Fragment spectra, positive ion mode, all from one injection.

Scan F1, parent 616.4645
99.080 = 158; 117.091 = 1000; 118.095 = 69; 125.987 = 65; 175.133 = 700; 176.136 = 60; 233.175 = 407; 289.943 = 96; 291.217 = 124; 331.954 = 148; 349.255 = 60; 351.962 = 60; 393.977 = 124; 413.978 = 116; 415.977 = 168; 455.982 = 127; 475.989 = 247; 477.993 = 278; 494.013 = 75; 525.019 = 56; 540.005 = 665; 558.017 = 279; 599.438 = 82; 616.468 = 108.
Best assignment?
[M+NH4]+ of C30H62O11; best candidate, uncertain: PPG (10), CC(O)COC(C)COC(C)COC(C)COC(C)COC(C)COC(C)COC(C)COC(C)COC(C)CO. Class: Organooxygen compounds. (p = 0.52). Elutes at 6.1 min.
Ranked candidates for C30H62O11 [M+NH4]+: PPG (10), CC(O)COC(C)COC(C)COC(C)COC(C)COC(C)COC(C)COC(C)COC(C)COC(C)CO 0.52; CC(O)COC(C)COC(C)COC(C)COC(C)COCC(C)OCC(C)OCC(C)OCC(C)OCC(C)O 0.03; none of these 0.45
Peak assignments: m/z 99.080 C6H11O+; m/z 117.091 C6H13O2+; m/z 233.175 C12H25O4+; m/z 291.217 C15H31O5+; m/z 599.438 C30H63O11+ (NH3 lost); m/z 616.468 C30H66NO11+ (precursor)

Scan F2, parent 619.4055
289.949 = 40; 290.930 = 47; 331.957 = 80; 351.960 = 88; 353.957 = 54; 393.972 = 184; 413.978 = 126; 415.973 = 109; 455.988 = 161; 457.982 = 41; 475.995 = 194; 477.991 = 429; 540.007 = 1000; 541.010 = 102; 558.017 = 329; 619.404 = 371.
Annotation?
Tentative composition C30H60NaO11+. Some main peaks are unassigned, so the spectrum may be mixed. Elutes at 6.3 min.

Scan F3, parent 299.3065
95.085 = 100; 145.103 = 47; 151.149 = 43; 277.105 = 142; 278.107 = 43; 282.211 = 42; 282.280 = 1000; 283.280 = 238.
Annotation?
Losses from the precursor: NH3 to 282.280. Ranked ion formulas (unconfirmed): C18H39N2O+ (score 0.88, explains 44%). The first would be C18H38N2O as [M+H]+. Under C18H39N2O+: assigned ions: 282.280 C18H36NO+, 95.085 C7H11+. Elutes at 6.9 min.

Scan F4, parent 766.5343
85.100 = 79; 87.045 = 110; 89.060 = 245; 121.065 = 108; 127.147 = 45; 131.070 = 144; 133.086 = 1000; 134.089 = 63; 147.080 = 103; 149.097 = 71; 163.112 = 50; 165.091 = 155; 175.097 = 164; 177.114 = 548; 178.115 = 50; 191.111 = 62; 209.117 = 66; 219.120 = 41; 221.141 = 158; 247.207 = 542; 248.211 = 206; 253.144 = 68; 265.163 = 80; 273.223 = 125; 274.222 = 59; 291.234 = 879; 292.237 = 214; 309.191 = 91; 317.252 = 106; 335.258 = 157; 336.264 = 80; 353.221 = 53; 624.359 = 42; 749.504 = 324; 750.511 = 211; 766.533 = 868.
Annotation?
Tentative composition C39H76NO13+. (p = 0.59). Elutes at 7.6 min.
Ranked candidates for C39H72O13 [M+NH4]+: CCCCCCCCCc1ccc(OCCOCCOCCOCCOCCOCCOCCOCCOCCOCCOCCOCCO)cc1 0.48; none of these 0.52
Peak assignments: m/z 85.100 C6H13+; m/z 89.060 C4H9O2+; m/z 121.065 C8H9O+; m/z 131.070 C6H11O3+; m/z 133.086 C6H13O3+; m/z 147.080 C10H11O+; m/z 149.097 C10H13O+; m/z 163.112 C11H15O+; m/z 165.091 C10H13O2+; m/z 175.097 C8H15O4+; m/z 209.117 C12H17O3+; m/z 221.141 C13H19NO2+•; m/z 247.207 C17H27O+; m/z 253.144 C14H21O4+; m/z 309.191 C14H29O7+; m/z 335.258 C21H35O3+; m/z 624.359 C29H54NO13+ (C10H22 lost); m/z 749.504 C39H73O13+ (NH3 lost); m/z 766.533 C39H76NO13+ (precursor)

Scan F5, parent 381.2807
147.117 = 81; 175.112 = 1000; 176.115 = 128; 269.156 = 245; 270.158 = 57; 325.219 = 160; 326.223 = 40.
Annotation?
Losses from the precursor: C4H8 to 325.219. By mass alone: 147.117 C11H15+. Ranked ion formulas (unconfirmed): C26H37O2+ (score 0.24, explains 57%). Elutes at 7.3 min.

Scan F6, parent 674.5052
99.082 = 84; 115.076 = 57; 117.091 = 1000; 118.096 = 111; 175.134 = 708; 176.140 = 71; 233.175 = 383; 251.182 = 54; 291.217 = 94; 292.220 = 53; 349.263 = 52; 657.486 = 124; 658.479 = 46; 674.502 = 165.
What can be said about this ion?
[M+NH4]+ of C33H68O12; best candidate, uncertain: PPG (11), CC(O)COC(C)COC(C)COC(C)COC(C)COC(C)COC(C)COC(C)COC(C)COC(C)COC(C)CO. Class: Organooxygen compounds. (p = 0.69). Elutes at 6.5 min.
Ranked candidates for C33H68O12 [M+NH4]+: PPG (11), CC(O)COC(C)COC(C)COC(C)COC(C)COC(C)COC(C)COC(C)COC(C)COC(C)COC(C)CO 0.69; none of these 0.31
Peak assignments: m/z 115.076 C6H11O2+; m/z 117.091 C6H13O2+; m/z 233.175 C12H25O4+; m/z 291.217 C15H31O5+; m/z 674.502 C33H72NO12+ (precursor)

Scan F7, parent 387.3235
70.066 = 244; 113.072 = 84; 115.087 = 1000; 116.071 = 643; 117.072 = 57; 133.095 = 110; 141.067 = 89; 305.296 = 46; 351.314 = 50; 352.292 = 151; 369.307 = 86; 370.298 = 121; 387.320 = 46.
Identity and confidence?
Tentatively 3-hydroxyhexadecanoyl ornithine, CCCCCCCCCCCCCC(O)CC(=O)NC(CCCN)C(=O)O or a related isomer (C21H42N2O4, [M+H]+). Class: Carboxylic acids and derivatives. (p = 0.59). Elutes at 6.3 min.
Ranked candidates for C21H42N2O4 [M+H]+: 3-hydroxyhexadecanoyl ornithine, CCCCCCCCCCCCCC(O)CC(=O)NC(CCCN)C(=O)O 0.59; none of these 0.41
Peak assignments: m/z 70.066 C4H8N+; m/z 115.087 C5H11N2O+; m/z 116.071 C5H10NO2+; m/z 305.296 C20H37N2+ (CH6O4 lost); m/z 387.320 C21H43N2O4+ (precursor)

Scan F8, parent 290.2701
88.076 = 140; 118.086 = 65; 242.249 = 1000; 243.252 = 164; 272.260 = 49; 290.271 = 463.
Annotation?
C16H36NO3+; most likely C16H35NO3 as [M+H]+. No structure assigned. Class: Organonitrogen compounds. (p = 0.81). Elutes at 5.8 min.
Ranked candidates for C16H35NO3 [M+H]+: N,N-bis(2-hydroxyethyl)dodecan-1-amine oxide, CCCCCCCCCCCC[N+]([O-])(CCO)CCO 0.46; none of these 0.54
Peak assignments: m/z 88.076 C4H10NO+; m/z 118.086 C5H12NO2+ (C11H24O lost); m/z 242.249 C15H32NO+ (CH4O2 lost); m/z 290.271 C16H36NO3+ (precursor)

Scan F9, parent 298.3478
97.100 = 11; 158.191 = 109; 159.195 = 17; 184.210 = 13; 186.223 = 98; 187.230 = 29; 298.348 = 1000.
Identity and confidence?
Ion formula C20H44N+; adduct and structure open. Elutes at 7.4 min.

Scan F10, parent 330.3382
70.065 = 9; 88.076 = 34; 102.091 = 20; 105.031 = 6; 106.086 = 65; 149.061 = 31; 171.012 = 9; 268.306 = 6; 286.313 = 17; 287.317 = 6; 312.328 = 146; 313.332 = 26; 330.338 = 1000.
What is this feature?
Ion formula C20H44NO2+; adduct and structure open. This scan alone may not settle the call. (p = 0.92). Elutes at 7.1 min.
Ranked candidates for C20H40O2 [M+NH4]+: eicosanoate, CCCCCCCCCCCCCCCCCCCC(=O)O 0.28; none of these 0.72
Peak assignments: m/z 70.065 C4H8N+; m/z 88.076 C4H10NO+; m/z 102.091 C5H12NO+; m/z 106.086 C4H12NO2+; m/z 312.328 C20H42NO+ (H2O lost); m/z 330.338 C20H44NO2+ (precursor)

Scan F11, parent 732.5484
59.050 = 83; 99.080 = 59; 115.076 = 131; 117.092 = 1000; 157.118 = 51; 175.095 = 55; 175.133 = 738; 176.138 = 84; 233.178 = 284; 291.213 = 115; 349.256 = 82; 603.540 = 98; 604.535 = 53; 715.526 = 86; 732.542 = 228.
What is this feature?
Tentative composition C36H78NO13+. This scan alone may not settle the call. (p = 0.78). Elutes at 6.8 min.
Peak assignments: m/z 59.050 C3H7O+; m/z 99.080 C6H11O+; m/z 115.076 C6H11O2+; m/z 117.092 C6H13O2+; m/z 233.178 C15H23NO+•; m/z 349.256 C18H37O6+; m/z 732.542 C36H78NO13+ (precursor)

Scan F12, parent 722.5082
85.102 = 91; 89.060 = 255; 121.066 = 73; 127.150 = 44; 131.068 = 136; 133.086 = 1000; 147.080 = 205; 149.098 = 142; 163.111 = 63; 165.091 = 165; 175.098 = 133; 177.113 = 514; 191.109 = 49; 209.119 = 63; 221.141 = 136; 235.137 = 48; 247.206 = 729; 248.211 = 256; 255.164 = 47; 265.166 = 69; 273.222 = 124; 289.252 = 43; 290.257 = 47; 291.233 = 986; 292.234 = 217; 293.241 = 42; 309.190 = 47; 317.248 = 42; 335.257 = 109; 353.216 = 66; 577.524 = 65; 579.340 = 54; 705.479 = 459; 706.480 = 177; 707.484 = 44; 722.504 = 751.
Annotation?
Tentatively CCCCCCCCCc1ccc(OCCOCCOCCOCCOCCOCCOCCOCCOCCOCCOCCO)cc1 or a related isomer (C37H68O12, [M+NH4]+). Class: Phenol ethers. (p = 0.52). Elutes at 7.6 min.
Ranked candidates for C37H68O12 [M+NH4]+: CCCCCCCCCc1ccc(OCCOCCOCCOCCOCCOCCOCCOCCOCCOCCOCCO)cc1 0.39; CCCCCCC(C)(C)c1ccc(OCCOCCOCCOCCOCCOCCOCCOCCOCCOCCOCCO)cc1 0.05; CCC(C)CCC(CC)c1ccc(OCCOCCOCCOCCOCCOCCOCCOCCOCCOCCOCCO)cc1 0.05; CCCCCC(C)(CC)c1ccc(OCCOCCOCCOCCOCCOCCOCCOCCOCCOCCOCCO)cc1 0.04; none of these 0.47
Peak assignments: m/z 89.060 C4H9O2+; m/z 133.086 C6H13O3+; m/z 147.080 C10H11O+; m/z 163.111 C11H15O+; m/z 165.091 C10H13O2+; m/z 175.098 C11H13NO+•; m/z 177.113 C8H17O4+; m/z 221.141 C13H19NO2+•; m/z 247.206 C17H27O+; m/z 273.222 C19H29O+; m/z 289.252 C20H33O+; m/z 291.233 C19H31O2+; m/z 309.190 C14H29O7+; m/z 317.248 C21H33O2+; m/z 335.257 C21H35O3+; m/z 353.216 C16H33O8+; m/z 705.479 C37H69O12+ (NH3 lost); m/z 722.504 C37H72NO12+ (precursor)

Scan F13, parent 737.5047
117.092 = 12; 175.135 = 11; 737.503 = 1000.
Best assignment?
[M+Na]+ of C36H74O13; best candidate, uncertain: PPG (12), CC(O)COC(C)COC(C)COC(C)COC(C)COC(C)COC(C)COC(C)COC(C)COC(C)COC(C)COC(C)CO. Class: Organooxygen compounds. This ion alone may not settle the call. (p = 0.50). Elutes at 6.8 min.
Peak assignments: m/z 117.092 C6H13O2+; m/z 737.503 C36H74NaO13+ (precursor)

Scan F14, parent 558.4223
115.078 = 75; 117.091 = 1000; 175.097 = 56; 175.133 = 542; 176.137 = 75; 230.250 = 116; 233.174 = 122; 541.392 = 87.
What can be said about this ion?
[M+NH4]+ of C27H56O10; best candidate, uncertain: PPG (9), CC(O)COC(C)COC(C)COC(C)COC(C)COC(C)COC(C)COC(C)COC(C)CO. Class: Organooxygen compounds. (p = 0.66). Elutes at 5.8 min.
Ranked candidates for C27H56O10 [M+NH4]+: PPG (9), CC(O)COC(C)COC(C)COC(C)COC(C)COC(C)COC(C)COC(C)COC(C)CO 0.66; none of these 0.34
Peak assignments: m/z 117.091 C6H13O2+; m/z 233.174 C12H25O4+; m/z 541.392 C27H57O10+ (NH3 lost)

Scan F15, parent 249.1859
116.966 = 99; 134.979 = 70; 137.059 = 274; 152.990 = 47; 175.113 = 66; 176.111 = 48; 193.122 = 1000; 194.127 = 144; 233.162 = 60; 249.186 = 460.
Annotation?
Losses from the precursor: C4H8 to 193.122. Ranked ion formulas (unconfirmed): C16H25O2+ (score 0.25, explains 45%). Elutes at 7.1 min.

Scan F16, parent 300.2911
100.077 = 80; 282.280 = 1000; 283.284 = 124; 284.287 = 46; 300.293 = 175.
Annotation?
Tentatively the lipid SPB 18:1;O2 (C18H37NO2, [M+H]+). (p = 0.58). Elutes at 6.6 min.
Peak assignments: m/z 100.077 C5H10NO+; m/z 282.280 C18H36NO+ (H2O lost); m/z 300.293 C18H38NO2+ (precursor)

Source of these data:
Instrument: maXis
Sample: method: C18 RP-UHPLC positive maXis; run type: blank
Study: GFOP - Food - Plate16 fruit/veg
